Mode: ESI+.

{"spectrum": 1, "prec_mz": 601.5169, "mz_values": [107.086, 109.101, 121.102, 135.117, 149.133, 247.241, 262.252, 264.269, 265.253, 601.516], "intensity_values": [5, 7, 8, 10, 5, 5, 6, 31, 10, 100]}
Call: Small ions: 149.133 C11H17+, 135.117 C10H15+, 121.102 C9H13+, 109.101 C8H13+, 107.086 C8H11+. Formula: undetermined. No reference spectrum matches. tR 75 s. Energy setting: 15.

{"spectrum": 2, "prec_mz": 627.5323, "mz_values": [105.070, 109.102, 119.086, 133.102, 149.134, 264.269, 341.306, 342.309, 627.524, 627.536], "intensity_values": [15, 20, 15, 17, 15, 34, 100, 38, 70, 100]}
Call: Small ions: 133.102 C10H13+, 119.086 C9H11+, 105.070 C8H9+. Formula: undetermined. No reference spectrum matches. tR 116 s. Energy setting: 15.

{"spectrum": 3, "prec_mz": 430.2427, "mz_values": [102.091, 115.040, 119.086, 123.117, 159.065, 210.087, 216.123, 217.126, 242.138, 430.241], "intensity_values": [11, 14, 4, 11, 45, 7, 100, 9, 7, 15], "annotation": ["C5H12NO+", "C5H7O3+", "", "C9H15+", "C7H11O4+", "", "C10H18NO4+", "", "C12H20NO4+", "precursor"]}
Call: Tentatively COC(=O)CCC(=O)OCCN1C(C)(C)CC(OC(=O)CCC(=O)OC)CC1(C)C (C21H35NO8, [M+H]+). Likely class: Carboxylic acids and derivatives. tR 77 s. Energy setting: 15.
Chance of each structure for C21H35NO8 [M+H]+: COC(=O)CCC(=O)OCCN1C(C)(C)CC(OC(=O)CCC(=O)OC)CC1(C)C, p=0.52; other, p=0.48

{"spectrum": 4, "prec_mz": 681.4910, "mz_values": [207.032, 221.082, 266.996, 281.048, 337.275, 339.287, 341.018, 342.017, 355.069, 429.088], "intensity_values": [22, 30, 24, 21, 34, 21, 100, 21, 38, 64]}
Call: Formula: undetermined. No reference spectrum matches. The spectrum may be mixed. tR 91 s. Energy setting: 15.

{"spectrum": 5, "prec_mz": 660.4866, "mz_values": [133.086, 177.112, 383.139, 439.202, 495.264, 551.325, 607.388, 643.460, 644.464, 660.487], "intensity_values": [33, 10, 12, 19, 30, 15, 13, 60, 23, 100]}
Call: Tentative composition C32H70NO12+. The call may need more than this one scan. tR 86 s. Energy setting: 15.

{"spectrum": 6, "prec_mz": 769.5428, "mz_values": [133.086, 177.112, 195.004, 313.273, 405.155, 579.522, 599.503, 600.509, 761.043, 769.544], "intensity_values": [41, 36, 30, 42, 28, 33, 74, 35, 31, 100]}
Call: Small ions: 133.086 C6H13O3+. Formula: undetermined. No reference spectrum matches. The spectrum may be mixed. tR 93 s. Energy setting: 15.

{"spectrum": 7, "prec_mz": 184.0735, "mz_values": [105.850, 125.000, 128.061, 142.103, 145.063, 149.046, 159.189, 168.090, 184.072, 184.076], "intensity_values": [10, 100, 12, 10, 10, 9, 10, 16, 18, 23], "annotation": ["", "C2H6O4P+", "", "", "", "", "", "", "precursor", ""]}
Call: Composition C5H15NO4P+; not identified further. A better scan would help confirm this. tR 144 s. Energy setting: 15.

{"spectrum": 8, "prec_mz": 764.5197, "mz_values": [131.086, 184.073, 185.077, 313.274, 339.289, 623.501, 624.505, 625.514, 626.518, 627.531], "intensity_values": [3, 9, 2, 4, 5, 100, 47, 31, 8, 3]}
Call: Composition C43H75NO8P+; not identified further. tR 105 s. Energy setting: 15.

{"spectrum": 9, "prec_mz": 577.5164, "mz_values": [107.086, 109.102, 121.102, 123.117, 135.117, 149.133, 247.242, 264.267, 265.252, 577.517], "intensity_values": [2, 4, 3, 2, 4, 2, 2, 2, 3, 100], "annotation": ["C8H11+", "C8H13+", "C9H13+", "C9H15+", "C10H15+", "C11H17+", "C18H31+", "", "", "precursor"]}
Call: Tentative composition C37H69O4+. Likely class: Glycerolipids. tR 74 s. Energy setting: 15.

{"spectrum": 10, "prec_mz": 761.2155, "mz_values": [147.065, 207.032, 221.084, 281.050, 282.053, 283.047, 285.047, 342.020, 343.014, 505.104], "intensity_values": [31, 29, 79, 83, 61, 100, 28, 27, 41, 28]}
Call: Reads as siloxane background ion. A better scan would help confirm this. tR 60 s. Energy setting: 15.

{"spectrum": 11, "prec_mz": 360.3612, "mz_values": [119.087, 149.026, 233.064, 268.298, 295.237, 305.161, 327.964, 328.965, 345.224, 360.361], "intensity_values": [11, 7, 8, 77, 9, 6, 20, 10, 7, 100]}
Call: Tentative composition C25H46N+. A better scan would help confirm this. tR 61 s. Energy setting: 15.

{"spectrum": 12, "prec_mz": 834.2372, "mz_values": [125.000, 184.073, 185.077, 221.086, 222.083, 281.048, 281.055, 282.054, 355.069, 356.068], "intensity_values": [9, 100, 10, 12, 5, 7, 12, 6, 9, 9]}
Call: Reads as siloxane background ion. A better scan would help confirm this. The spectrum may be mixed. tR 174 s. Energy setting: 15.

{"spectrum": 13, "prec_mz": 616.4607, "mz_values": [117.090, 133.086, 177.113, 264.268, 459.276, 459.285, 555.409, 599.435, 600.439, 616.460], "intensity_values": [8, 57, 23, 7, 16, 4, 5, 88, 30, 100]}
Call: C30H66NO11+; most likely C30H62O11 as [M+NH4]+. No structure assigned. tR 85 s. Energy setting: 15.

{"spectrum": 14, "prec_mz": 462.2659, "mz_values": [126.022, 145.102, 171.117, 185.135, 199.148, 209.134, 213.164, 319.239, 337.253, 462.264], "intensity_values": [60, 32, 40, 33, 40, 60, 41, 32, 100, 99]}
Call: Small ions: 171.117 C13H15+. Formula: undetermined. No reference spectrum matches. tR 195 s. Energy setting: 15.

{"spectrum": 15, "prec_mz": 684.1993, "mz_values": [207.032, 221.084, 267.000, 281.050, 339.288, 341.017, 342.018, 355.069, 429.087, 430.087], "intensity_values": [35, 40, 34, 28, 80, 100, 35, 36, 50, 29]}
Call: Formula: undetermined. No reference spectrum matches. tR 69 s. Energy setting: 15.

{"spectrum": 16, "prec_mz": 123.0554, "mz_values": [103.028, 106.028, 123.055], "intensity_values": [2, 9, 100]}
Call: Composition C6H7N2O+; not identified further. A better scan would help confirm this. tR 117 s. Energy setting: 15.

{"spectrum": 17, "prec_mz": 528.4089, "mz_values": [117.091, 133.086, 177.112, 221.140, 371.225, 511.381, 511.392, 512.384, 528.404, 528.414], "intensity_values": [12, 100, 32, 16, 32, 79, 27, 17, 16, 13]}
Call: Tentative composition C26H58NO9+. A better scan would help confirm this. tR 85 s. Energy setting: 15.

{"spectrum": 18, "prec_mz": 440.3572, "mz_values": [133.086, 134.088, 145.103, 157.103, 177.112, 229.217, 260.199, 283.175, 423.331, 426.373], "intensity_values": [100, 12, 13, 18, 41, 11, 28, 56, 52, 45], "annotation": ["C6H13O3+", "", "", "", "C8H17O4+", "C14H29O2+", "", "C12H27O7+", "C22H47O7+", ""]}
Call: Tentative composition C22H50NO7+. tR 83 s. Energy setting: 15.
Chance of each structure for C22H46O7 [M+NH4]+: CCCCCCCCCCOCCOCCOCCOCCOCCOCCO, p=0.38; CCCCCCC(CCC)OCCOCCOCCOCCOCCOCCO, p=0.06; other, p=0.56

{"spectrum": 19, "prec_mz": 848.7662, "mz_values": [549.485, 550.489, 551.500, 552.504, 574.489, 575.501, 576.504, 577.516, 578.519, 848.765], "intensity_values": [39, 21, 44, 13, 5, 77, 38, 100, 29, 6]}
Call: Tentative composition C53H102NO6+. The call may need more than this one scan. tR 89 s. Energy setting: 15.

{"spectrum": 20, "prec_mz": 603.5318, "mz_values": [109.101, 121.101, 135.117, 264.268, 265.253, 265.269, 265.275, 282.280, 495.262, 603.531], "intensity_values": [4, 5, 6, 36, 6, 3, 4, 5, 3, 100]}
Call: Small ions: 135.117 C10H15+, 121.101 C9H13+, 109.101 C8H13+. Formula: undetermined. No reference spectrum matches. tR 76 s. Energy setting: 15.

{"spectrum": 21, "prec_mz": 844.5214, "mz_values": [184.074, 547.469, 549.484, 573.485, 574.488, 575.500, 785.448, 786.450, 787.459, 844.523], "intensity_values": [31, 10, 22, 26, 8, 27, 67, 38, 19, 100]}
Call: Tentative composition C46H80KNO8P+. This ion alone may not settle the call. tR 100 s. Energy setting: 15.

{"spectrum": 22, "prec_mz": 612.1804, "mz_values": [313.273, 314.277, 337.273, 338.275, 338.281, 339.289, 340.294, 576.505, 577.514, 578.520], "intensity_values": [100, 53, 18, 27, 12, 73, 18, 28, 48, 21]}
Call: Formula: undetermined. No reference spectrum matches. tR 70 s. Energy setting: 15.

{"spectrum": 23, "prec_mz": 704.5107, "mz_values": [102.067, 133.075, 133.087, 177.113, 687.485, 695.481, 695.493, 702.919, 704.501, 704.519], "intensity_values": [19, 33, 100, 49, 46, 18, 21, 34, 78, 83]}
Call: Composition C34H74NO13+; not identified further. A better scan would help confirm this. tR 91 s. Energy setting: 15.

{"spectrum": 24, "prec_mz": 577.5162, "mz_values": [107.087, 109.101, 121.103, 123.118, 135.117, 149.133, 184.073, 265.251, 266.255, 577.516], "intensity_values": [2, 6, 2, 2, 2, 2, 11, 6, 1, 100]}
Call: Small ions: 149.133 C11H17+, 135.117 C10H15+, 109.101 C8H13+. Formula: undetermined. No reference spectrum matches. tR 115 s. Energy setting: 15.

{"spectrum": 25, "prec_mz": 304.2990, "mz_values": [164.064, 173.107, 181.102, 205.132, 212.237, 213.240, 242.112, 248.106, 262.174, 304.300], "intensity_values": [5, 8, 7, 5, 77, 7, 8, 7, 7, 100], "annotation": ["", "", "", "", "C14H30N+", "", "", "", "", "precursor"]}
Call: [M]+ of C21H38N; a weak lead is Benzododecinium, CCCCCCCCCCCC[N+](C)(C)Cc1ccccc1 or something close to it. Likely class: Benzene and substituted derivatives. tR 67 s. Energy setting: 15.
Chance of each structure for C21H38N [M]+: Benzododecinium, CCCCCCCCCCCC[N+](C)(C)Cc1ccccc1, p=0.58; other, p=0.42

{"spectrum": 26, "prec_mz": 575.5013, "mz_values": [107.086, 109.102, 121.102, 123.118, 135.117, 149.134, 263.237, 264.269, 265.252, 575.502], "intensity_values": [3, 6, 6, 4, 5, 3, 4, 4, 4, 100], "annotation": ["C8H11+", "C8H13+", "C9H13+", "C9H15+", "C10H15+", "", "C18H31O+", "", "C18H33O+", "precursor"]}
Call: Tentative composition C37H67O4+. tR 73 s. Energy setting: 15.

{"spectrum": 27, "prec_mz": 484.3831, "mz_values": [102.092, 133.086, 177.113, 184.167, 184.172, 283.173, 302.195, 327.201, 467.355, 468.358], "intensity_values": [22, 100, 36, 12, 17, 8, 18, 38, 74, 17], "annotation": ["", "C6H13O3+", "C8H17O4+", "", "", "", "", "C14H31O8+", "", ""]}
Call: Composition C24H54NO8+; not identified further. Likely class: Organooxygen compounds. A better scan would help confirm this. tR 82 s. Energy setting: 15.

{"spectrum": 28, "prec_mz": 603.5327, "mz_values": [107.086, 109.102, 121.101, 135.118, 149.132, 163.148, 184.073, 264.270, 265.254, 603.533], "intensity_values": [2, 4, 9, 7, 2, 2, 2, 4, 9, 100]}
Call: Small ions: 163.148 C12H19+, 121.101 C9H13+, 107.086 C8H11+. Formula: undetermined. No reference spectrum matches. tR 124 s. Energy setting: 15.

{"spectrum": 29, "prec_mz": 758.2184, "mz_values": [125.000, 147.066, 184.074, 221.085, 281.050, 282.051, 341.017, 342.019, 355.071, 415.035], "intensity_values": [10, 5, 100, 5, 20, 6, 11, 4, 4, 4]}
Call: Reads as siloxane background ion. A better scan would help confirm this. The spectrum may be mixed. tR 199 s. Energy setting: 15.

{"spectrum": 30, "prec_mz": 572.4350, "mz_values": [107.086, 109.101, 121.101, 133.086, 177.112, 263.237, 415.253, 555.409, 556.412, 572.435], "intensity_values": [10, 20, 13, 73, 30, 14, 25, 100, 31, 51], "annotation": ["C8H11+", "C8H13+", "C9H13+", "C6H13O3+", "C8H17O4+", "C18H31O+", "C18H39O10+", "", "", "precursor"]}
Call: Tentative composition C28H62NO10+. tR 84 s. Energy setting: 15.
Chance of each structure for C28H58O10 [M+NH4]+: CCCCCCCCCCOCCOCCOCCOCCOCCOCCOCCOCCOCCO, p=0.20; other, p=0.80

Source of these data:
Mass spectrometer: Waters SYNAPT G2-S
